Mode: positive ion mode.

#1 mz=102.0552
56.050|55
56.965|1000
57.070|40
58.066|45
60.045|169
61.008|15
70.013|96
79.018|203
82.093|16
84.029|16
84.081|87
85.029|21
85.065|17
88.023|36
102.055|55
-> Peaks explained: 60.045 C2H6NO+, 56.050 C3H6N+. Ion formula probably C4H8NO2+. Some main peaks are unassigned, so the spectrum may be mixed. Observed at 8.4 min.

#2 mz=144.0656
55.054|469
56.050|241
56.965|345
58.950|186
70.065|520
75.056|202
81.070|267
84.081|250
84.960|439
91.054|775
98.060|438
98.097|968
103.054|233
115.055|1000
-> Fragments: 70.065 C4H8N+, 55.054 C4H7+. Ion formula probably C6H10NO3+. Observed at 8.5 min.

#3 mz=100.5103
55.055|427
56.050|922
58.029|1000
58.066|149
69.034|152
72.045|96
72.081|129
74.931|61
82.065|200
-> No confident match or formula. Observed at 8.8 min.

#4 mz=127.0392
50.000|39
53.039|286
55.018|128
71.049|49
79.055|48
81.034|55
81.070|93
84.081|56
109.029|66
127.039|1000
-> Precursor loses H2O to 109.029, CH2O2 to 81.034, C2H2O3 to 53.039. Fragments with one fitting formula: 109.029 C6H5O2+, 55.018 C3H3O+, 53.039 C4H5+. Observed at 8.9 min.

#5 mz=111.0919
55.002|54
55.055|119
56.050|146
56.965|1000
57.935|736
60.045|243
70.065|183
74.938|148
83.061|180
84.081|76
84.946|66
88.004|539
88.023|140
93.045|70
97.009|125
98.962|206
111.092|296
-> Ion formula probably C6H11N2+. This spectrum alone may not be enough to confirm it. Some main peaks are unassigned, so the spectrum may be mixed. Observed at 8.9 min.

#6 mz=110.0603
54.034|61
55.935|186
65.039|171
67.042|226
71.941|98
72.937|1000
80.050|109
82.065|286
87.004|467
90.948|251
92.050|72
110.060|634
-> Ion formula probably C6H8NO+. Some main peaks are unassigned, so the spectrum may be mixed. Observed at 9.0 min.

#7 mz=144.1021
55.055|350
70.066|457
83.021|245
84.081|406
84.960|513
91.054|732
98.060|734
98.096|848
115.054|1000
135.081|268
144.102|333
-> Fragments: 98.096 C6H12N+, 98.060 C5H8NO+, 91.054 C7H7+, 84.081 C5H10N+, 70.066 C4H8N+, 55.055 C4H7+. The ion is C7H14NO2+. Estimated probability 0.99. Observed at 9.1 min.

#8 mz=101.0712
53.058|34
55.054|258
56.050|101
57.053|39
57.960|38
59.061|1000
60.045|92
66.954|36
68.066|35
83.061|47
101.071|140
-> Fragments: 60.045 C2H6NO+, 59.061 C2H7N2+, 56.050 C3H6N+. Likely formula C4H8N2O ([M+H]+, ion C4H9N2O+). Estimated probability 0.78. Observed at 9.3 min.
Ranked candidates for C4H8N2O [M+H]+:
19% N-(1-aminoethylidene)acetamide, CC(=O)N=C(C)N
5% N-(methyliminomethyl)acetamide, CN=CNC(C)=O
76% other

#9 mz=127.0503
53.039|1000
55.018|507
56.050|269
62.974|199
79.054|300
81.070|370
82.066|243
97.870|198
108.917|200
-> Peaks explained: 56.050 C3H6N+, 55.018 C3H3O+, 53.039 C4H5+. Ion formula probably C5H7N2O2+. Estimated probability 0.88. Observed at 9.4 min.

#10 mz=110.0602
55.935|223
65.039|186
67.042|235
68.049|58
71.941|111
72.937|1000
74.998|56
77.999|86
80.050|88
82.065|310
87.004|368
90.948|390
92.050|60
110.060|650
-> Ion formula probably C6H8NO+. Some main peaks are unassigned, so the spectrum may be mixed. Observed at 9.5 min.

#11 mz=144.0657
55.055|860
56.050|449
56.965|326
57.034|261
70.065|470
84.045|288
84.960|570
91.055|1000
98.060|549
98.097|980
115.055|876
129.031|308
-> Ion formula probably C6H10NO3+. Observed at 9.5 min.

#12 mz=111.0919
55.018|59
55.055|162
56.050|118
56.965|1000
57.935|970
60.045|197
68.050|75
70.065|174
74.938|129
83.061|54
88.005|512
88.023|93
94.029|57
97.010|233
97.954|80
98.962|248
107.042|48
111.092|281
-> Ion formula probably C6H11N2+. This spectrum alone may not be enough to confirm it. Some main peaks are unassigned, so the spectrum may be mixed. Observed at 9.5 min.

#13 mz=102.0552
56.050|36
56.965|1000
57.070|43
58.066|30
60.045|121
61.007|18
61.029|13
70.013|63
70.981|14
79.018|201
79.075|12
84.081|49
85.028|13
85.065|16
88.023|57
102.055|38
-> Ion formula probably C4H8NO2+. Some main peaks are unassigned, so the spectrum may be mixed. Observed at 9.5 min.

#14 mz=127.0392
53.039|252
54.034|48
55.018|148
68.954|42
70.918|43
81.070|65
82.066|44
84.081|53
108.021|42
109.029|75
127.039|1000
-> Precursor loses H2O to 109.029, C2H2O3 to 53.039. Fragments with one fitting formula: 109.029 C6H5O2+, 55.018 C3H3O+, 53.039 C4H5+. Observed at 9.6 min.

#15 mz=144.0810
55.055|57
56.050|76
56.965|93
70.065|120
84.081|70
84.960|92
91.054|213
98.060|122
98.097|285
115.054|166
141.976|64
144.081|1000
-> The ion is C10H10N+. Observed at 9.7 min.

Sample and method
Mass spectrometer: Orbitrap Fusion Lumos
Study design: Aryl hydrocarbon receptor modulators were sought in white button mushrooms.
Preparation in this study: Orbitrap Fusion Lumos LC-MS/MS of authentic standards for comparison with mushroom extract.
Run type: standard
Material: 6-methylisoquinoline
Project: Isolation and Identification of Aryl Hydrocarbon Receptor Modulators in White Button Mushrooms (Agaricus bisporus)
Keywords: AHR receptor, White botton mushroom, mass spectrometry
Accession: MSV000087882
